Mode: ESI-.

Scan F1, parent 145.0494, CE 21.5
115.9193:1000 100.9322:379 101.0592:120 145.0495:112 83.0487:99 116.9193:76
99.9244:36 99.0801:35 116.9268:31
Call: Likely inorganic or metal-containing ion. Estimated probability 0.80. The spectrum may be mixed. RT 15.2 min.

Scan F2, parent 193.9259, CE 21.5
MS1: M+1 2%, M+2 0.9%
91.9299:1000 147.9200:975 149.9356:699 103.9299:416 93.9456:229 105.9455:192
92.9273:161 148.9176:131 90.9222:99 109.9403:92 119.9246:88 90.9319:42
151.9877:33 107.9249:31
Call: Likely inorganic or metal-containing ion. Estimated probability 0.80. RT 15.3 min.

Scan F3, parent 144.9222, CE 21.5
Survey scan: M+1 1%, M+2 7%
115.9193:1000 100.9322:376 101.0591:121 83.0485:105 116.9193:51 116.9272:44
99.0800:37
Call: Likely inorganic or metal-containing ion. Estimated probability 0.80. RT 15.1 min.

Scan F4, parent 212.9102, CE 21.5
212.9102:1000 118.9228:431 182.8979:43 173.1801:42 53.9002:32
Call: Likely inorganic or metal-containing ion. Estimated probability 0.65. RT 15.2 min.

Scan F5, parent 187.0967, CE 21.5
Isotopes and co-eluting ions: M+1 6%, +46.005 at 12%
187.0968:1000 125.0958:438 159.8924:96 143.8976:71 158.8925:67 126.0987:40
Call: Likely inorganic or metal-containing ion. A better scan would help confirm this. Estimated probability 0.78. RT 15.1 min.

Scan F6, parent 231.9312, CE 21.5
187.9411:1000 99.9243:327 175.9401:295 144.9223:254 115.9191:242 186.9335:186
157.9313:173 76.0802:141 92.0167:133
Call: Likely inorganic or metal-containing ion. Estimated probability 0.80. RT 15.2 min.

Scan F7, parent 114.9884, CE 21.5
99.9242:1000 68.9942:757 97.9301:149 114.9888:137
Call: Likely inorganic or metal-containing ion. A better scan would help confirm this. Estimated probability 0.78. The spectrum may be mixed. RT 15.3 min.

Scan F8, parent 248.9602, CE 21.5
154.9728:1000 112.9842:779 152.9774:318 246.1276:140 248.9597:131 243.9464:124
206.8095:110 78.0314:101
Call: Likely inorganic or metal-containing ion. Estimated probability 0.80. RT 15.1 min.

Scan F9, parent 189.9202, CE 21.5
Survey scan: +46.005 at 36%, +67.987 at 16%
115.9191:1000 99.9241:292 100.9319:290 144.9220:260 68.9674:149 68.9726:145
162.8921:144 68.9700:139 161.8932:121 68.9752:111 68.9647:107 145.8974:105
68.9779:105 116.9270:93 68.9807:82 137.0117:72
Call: Likely inorganic or metal-containing ion. Estimated probability 0.80. RT 15.2 min.

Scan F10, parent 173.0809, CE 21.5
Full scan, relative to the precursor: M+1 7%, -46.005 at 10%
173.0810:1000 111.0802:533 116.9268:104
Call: Likely inorganic or metal-containing ion. A better scan would help confirm this. Estimated probability 0.78. RT 15.1 min.

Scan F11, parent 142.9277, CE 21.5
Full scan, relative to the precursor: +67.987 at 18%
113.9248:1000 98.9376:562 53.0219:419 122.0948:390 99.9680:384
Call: Likely inorganic or metal-containing ion. Estimated probability 0.65. RT 15.2 min.

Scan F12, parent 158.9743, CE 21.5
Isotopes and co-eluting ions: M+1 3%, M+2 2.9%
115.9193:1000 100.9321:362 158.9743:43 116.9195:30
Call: Likely inorganic or metal-containing ion. Estimated probability 0.80. RT 15.2 min.

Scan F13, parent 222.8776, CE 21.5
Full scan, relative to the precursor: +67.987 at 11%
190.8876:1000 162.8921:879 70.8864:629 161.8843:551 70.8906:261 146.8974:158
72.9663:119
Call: Likely inorganic or metal-containing ion. Estimated probability 0.80. RT 15.3 min.

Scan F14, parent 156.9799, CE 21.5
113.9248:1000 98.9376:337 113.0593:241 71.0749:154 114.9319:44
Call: Likely inorganic or metal-containing ion. Estimated probability 0.80. RT 15.2 min.

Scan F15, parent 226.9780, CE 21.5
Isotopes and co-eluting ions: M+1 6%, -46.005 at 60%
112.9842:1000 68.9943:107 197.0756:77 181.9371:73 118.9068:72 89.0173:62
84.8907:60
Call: Likely inorganic or metal-containing ion. Estimated probability 0.65. RT 15.2 min.

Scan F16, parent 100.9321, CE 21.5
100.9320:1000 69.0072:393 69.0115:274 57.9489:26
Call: Likely inorganic or metal-containing ion. A better scan would help confirm this. Estimated probability 0.78. RT 15.1 min.

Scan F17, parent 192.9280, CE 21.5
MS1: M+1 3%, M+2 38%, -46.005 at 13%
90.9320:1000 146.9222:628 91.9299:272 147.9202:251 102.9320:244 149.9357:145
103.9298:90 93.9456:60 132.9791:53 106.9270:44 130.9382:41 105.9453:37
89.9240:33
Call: Likely inorganic or metal-containing ion. Estimated probability 0.80. RT 15.1 min.

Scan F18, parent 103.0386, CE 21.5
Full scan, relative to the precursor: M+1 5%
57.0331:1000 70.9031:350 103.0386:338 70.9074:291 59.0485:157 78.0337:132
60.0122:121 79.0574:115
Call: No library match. No confident formula. Losses from the precursor: CO2 to 59.0485, CH2O2 to 57.0331. RT 15.2 min.

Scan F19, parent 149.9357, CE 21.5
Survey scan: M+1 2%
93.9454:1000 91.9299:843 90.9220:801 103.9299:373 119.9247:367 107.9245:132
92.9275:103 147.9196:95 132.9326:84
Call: Likely inorganic or metal-containing ion. Estimated probability 0.80. RT 15.1 min.

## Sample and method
Species: Solanum lycopersicum
Mass spectrometer: Thermo Q Exactive Plus Orbitrap
Preparation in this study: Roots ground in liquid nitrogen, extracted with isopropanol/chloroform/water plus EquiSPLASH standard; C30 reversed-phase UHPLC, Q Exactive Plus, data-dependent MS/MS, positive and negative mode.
Material: roots
Method: C30 reversed phase, negative mode
Treatment: hypoxia (48 h waterlogging)
Strain: Moneymaker
Extract: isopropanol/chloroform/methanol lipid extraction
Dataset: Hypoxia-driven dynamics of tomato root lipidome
